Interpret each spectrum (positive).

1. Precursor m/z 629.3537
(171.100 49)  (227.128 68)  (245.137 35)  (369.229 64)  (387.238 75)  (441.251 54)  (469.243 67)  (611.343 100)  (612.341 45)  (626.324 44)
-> Ranked ion formulas (unconfirmed): C33H49N4O8+ (67% of fragment height). Eluted at 308 s.

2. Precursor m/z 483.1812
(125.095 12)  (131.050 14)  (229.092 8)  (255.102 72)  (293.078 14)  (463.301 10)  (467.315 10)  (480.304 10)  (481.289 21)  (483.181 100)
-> Unknown. Eluted at 309 s.

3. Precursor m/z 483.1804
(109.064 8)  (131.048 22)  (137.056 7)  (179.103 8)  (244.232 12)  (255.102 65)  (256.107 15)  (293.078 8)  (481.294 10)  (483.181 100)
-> Low-mass fragments fit 131.048 C9H7O+, 109.064 C7H9O+. Eluted at 310 s.

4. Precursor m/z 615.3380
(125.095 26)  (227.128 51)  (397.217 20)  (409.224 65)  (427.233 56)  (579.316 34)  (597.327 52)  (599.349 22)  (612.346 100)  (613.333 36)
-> Mass differences fit H2O to 597.327, 2 H2O to 579.316. Eluted at 310 s.

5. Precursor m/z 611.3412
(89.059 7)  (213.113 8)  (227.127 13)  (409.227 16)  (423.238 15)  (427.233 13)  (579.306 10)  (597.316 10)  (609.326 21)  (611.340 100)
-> Low-mass fragments fit 89.059 C4H9O2+. Often a marker: 89.059 (polyethylene glycol unit); isomers are possible. Eluted at 310 s.

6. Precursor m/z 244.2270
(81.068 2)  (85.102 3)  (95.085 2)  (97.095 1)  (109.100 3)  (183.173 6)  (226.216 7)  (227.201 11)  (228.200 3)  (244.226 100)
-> Best ion formula, uncertain: C14H30NO2+. This scan alone may not settle the call. Eluted at 311 s.

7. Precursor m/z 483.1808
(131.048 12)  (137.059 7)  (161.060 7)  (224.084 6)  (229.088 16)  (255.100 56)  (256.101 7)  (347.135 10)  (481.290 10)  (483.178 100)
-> Not annotated. Eluted at 311 s.

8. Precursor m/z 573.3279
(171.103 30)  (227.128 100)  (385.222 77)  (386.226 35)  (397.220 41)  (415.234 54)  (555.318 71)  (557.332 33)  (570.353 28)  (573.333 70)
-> Ranked ion formulas (unconfirmed): C30H45N4O7+ (61% of fragment height). Eluted at 311 s.
